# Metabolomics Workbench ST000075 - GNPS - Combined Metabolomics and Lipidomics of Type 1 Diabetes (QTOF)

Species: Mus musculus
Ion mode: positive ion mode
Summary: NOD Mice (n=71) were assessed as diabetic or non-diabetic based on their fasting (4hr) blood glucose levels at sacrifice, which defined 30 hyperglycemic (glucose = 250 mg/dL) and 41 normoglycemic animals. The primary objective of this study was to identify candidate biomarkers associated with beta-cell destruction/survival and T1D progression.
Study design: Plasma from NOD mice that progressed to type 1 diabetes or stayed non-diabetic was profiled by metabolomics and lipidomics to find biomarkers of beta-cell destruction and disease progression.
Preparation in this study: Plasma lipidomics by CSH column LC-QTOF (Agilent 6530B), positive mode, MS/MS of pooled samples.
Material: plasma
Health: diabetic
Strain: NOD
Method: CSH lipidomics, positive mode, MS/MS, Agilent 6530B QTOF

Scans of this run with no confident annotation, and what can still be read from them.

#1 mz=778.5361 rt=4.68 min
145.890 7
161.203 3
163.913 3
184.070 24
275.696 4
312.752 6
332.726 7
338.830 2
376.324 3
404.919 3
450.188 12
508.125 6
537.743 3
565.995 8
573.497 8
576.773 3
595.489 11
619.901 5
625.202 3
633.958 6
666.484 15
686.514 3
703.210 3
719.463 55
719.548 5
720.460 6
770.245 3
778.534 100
Probably PC 34:3, C42H78NO8P, as [M+Na]+. (p = 0.75)

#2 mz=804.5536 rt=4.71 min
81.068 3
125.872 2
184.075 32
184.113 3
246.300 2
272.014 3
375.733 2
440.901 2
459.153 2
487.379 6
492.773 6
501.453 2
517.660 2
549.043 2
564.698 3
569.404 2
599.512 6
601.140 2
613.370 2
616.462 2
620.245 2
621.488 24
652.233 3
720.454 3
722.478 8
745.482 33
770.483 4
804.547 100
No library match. No confident formula. Losses from the precursor: C3H9N to 745.482.

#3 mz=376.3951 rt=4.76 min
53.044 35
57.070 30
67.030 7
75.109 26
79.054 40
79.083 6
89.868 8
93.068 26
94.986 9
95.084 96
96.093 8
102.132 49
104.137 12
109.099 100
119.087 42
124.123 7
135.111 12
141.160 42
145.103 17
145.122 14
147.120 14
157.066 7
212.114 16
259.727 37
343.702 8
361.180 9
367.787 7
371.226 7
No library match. No confident formula. Fragments with one fitting formula: 79.054 C6H7+, 57.070 C4H9+.

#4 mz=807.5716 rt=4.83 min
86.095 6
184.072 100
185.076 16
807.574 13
Ion formula probably C44H82NNaO8P+. Class: Glycerophospholipids. The selected precursor is its M+1 isotope peak. (p = 0.86)

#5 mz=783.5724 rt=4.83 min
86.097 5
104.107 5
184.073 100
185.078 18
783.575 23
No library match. No confident formula. Fragments with one fitting formula: 104.107 C5H14NO+, 86.097 C5H12N+.

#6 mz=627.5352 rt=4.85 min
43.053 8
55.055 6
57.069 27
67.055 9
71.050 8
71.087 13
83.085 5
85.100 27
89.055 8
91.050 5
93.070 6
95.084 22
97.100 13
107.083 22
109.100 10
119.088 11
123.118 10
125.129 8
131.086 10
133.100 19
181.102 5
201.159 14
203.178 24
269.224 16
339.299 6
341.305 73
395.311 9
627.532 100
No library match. No confident formula. Fragments with one fitting formula: 133.100 C10H13+, 67.055 C5H7+, 43.053 C3H7+.

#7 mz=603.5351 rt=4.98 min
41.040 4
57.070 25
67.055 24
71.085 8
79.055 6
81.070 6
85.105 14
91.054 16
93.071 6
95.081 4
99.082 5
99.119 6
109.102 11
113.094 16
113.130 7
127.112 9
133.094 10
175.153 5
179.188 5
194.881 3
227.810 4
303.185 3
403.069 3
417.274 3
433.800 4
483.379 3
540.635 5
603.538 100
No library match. No confident formula. Fragments with one fitting formula: 91.054 C7H7+, 67.055 C5H7+, 57.070 C4H9+. Commonly read as 91.054 (benzyl or tropylium), though other structures fit.

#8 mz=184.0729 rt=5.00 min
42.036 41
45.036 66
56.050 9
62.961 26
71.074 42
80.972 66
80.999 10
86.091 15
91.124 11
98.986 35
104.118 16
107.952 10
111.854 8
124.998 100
Ion formula C5H15NO4P+; adduct and structure open. Much of the strong signal is not assigned to this ion.

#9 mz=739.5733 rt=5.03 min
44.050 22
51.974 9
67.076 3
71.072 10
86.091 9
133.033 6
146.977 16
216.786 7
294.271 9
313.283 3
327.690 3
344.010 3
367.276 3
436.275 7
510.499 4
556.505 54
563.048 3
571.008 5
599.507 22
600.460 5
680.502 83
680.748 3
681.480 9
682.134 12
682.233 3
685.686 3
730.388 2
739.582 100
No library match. No confident formula. Losses from the precursor: C3H9N to 680.502. Fragments with one fitting formula: 44.050 C2H6N+.

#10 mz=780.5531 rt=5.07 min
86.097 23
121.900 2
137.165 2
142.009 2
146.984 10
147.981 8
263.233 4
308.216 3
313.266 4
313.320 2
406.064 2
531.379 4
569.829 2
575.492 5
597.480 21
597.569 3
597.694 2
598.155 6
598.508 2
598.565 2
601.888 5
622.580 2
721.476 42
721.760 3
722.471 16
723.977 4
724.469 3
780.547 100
Ion formula probably C42H80NNaO8P+. Class: Glycerophospholipids. (p = 0.58)

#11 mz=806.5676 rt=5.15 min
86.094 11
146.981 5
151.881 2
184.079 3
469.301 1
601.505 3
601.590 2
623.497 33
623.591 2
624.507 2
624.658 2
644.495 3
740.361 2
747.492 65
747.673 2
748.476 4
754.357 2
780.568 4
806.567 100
Probably PC 36:3, C44H82NO8P, as [M+Na]+. (p = 0.80)

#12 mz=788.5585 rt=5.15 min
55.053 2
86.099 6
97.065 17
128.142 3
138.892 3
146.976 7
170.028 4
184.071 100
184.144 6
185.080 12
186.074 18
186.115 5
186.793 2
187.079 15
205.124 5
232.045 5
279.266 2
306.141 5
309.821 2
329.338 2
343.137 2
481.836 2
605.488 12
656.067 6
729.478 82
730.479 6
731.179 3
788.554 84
Ion formula probably C44H80NNaO7P+. Another ion of the same compound would help confirm this. (p = 0.51)

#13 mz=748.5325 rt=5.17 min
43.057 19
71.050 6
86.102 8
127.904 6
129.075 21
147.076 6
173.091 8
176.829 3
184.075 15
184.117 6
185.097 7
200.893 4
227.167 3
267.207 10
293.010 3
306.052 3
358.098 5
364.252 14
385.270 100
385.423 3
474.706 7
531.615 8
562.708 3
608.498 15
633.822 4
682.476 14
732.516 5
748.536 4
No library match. No confident formula. Fragments with one fitting formula: 173.091 C7H13N2O3+, 147.076 C5H11N2O3+.

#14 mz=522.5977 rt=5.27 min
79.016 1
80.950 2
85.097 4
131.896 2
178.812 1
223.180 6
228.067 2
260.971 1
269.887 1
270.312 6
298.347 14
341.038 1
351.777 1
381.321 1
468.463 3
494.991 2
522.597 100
Ion formula C36H76N+; adduct and structure open.

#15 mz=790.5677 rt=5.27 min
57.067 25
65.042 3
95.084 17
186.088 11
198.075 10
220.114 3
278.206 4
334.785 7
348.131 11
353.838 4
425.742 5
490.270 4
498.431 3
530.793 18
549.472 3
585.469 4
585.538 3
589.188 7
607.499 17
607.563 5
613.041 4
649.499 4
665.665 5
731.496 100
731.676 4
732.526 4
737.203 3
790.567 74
A weak lead: PC O-36:4, C44H82NO7P, [M+Na]+. This scan alone may not settle the call. (p = 0.69)

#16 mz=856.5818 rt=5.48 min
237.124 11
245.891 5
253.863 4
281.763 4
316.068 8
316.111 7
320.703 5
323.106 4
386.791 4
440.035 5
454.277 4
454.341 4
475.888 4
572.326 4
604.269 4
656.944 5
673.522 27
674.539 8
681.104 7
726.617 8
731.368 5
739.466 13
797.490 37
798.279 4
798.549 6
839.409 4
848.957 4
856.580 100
Ion formula probably C48H84NNaO8P+. This scan alone may not settle the call.

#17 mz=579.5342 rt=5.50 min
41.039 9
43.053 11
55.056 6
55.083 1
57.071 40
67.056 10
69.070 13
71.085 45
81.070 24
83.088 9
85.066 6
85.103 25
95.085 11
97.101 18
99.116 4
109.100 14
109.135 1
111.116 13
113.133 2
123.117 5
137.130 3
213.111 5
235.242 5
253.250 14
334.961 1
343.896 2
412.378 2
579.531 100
Ion formula probably C37H71O4+. This scan alone may not settle the call. (p = 0.86)

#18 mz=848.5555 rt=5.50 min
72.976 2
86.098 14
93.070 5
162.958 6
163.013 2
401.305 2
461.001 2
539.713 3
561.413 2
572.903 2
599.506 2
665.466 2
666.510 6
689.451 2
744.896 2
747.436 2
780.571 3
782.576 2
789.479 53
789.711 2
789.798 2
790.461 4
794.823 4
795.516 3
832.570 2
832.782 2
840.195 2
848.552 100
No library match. No confident formula. Losses from the precursor: C3H9N to 789.479. Fragments with one fitting formula: 93.070 C7H9+.

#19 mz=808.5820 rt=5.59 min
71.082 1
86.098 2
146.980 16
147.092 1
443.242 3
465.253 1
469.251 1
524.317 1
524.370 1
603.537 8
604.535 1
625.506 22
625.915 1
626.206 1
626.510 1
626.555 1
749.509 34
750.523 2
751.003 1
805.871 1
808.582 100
Ion formula probably C44H84NNaO8P+. Class: Glycerophospholipids. This scan alone may not settle the call. (p = 0.85)
